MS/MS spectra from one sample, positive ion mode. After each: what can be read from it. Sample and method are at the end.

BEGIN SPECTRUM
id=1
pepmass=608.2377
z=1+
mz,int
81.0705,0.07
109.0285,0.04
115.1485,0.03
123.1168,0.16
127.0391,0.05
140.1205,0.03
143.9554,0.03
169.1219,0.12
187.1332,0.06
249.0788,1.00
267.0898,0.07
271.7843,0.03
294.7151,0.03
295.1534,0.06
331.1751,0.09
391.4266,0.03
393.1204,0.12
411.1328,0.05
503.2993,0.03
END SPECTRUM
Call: Tentative composition C33H35N3NaO7+. Another ion of the same compound would help confirm this. Confidence 0.72. Elutes at 6.3 min.
Peak assignments: 393.1204: C23H18N2NaO3+; 331.1751: C16H27O7+; 267.0898: C17H12N2Na+; 249.0788: C16H11NO2+•; 187.1332: C10H19O3+; 169.1219: C10H17O2+; 127.0391: C6H7O3+; 123.1168: C9H15+; 109.0285: C6H5O2+; 81.0705: C6H9+

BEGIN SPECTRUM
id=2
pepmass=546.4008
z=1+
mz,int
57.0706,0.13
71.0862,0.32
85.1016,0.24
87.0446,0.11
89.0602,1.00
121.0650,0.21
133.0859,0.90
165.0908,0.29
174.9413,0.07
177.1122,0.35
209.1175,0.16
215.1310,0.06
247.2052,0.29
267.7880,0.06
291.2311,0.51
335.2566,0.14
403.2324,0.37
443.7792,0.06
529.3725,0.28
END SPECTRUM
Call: [M+NH4]+ of C29H52O8; a weak lead is CCCCCCCCCc1ccc(OCCOCCOCCOCCOCCOCCOCCO)cc1 or something close to it. Likely class: Benzene and substituted derivatives. Confidence 0.52. Elutes at 7.3 min.
Peak assignments: 529.3725: C29H53O8+ (NH3 lost); 403.2324: C20H35O8+; 291.2311: C19H31O2+; 247.2052: C17H27O+; 209.1175: C12H17O3+; 165.0908: C10H13O2+; 121.0650: C8H9O+; 87.0446: C4H7O2+; 85.1016: C6H13+; 71.0862: C5H11+; 57.0706: C4H9+
Possible structures for C29H52O8 [M+NH4]+ (probability): CCCCCCCCCc1ccc(OCCOCCOCCOCCOCCOCCOCCO)cc1 22%; CCCCCCC(C)(C)c1ccc(OCCOCCOCCOCCOCCOCCOCCO)cc1 18%; none of these 60%

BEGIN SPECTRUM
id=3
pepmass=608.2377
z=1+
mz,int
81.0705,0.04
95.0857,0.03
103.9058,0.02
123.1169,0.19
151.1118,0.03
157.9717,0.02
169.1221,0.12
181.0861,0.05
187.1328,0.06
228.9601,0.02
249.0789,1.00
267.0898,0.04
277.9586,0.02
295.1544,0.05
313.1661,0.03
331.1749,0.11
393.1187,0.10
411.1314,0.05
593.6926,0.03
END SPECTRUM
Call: Tentative composition C33H35N3NaO7+. Another ion of the same compound would help confirm this. Confidence 0.69. Elutes at 6.3 min.
Peak assignments: 411.1314: C23H20N2NaO4+; 393.1187: C20H20NNaO6+•; 331.1749: C16H27O7+; 295.1544: C16H23O5+; 249.0789: C16H11NO2+•; 187.1328: C10H19O3+; 181.0861: C10H13O3+; 169.1221: C10H17O2+; 123.1169: C9H15+

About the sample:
Species: Viburnum dentatum
MS platform: Orbitrap Fusion
Study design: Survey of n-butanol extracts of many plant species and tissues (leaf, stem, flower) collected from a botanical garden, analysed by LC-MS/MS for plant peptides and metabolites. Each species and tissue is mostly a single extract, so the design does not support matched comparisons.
Setting: botanical garden, adult live plants
Material: stem
Title: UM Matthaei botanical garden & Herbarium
